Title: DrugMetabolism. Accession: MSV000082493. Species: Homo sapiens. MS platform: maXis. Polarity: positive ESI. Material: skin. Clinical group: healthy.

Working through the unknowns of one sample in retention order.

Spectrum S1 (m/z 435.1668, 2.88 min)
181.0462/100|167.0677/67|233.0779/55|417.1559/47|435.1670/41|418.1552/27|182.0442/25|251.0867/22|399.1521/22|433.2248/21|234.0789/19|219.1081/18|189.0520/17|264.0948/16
Ion formula probably C22H27O9+. This scan alone may not settle the call. Some main peaks are unassigned, so the spectrum may be mixed.

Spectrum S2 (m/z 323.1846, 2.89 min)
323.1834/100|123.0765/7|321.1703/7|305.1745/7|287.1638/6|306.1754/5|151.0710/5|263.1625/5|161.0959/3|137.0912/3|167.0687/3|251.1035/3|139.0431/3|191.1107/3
Ion formula probably C18H27O5+. This spectrum alone may not be enough to confirm it.

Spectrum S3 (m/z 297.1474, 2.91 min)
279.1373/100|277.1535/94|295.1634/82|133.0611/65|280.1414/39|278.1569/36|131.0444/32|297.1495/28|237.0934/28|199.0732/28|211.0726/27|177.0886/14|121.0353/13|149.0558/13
Ion C19H21O3+, likely [M+H]+ of C19H20O3; structure open. Some main peaks are unassigned, so the spectrum may be mixed.
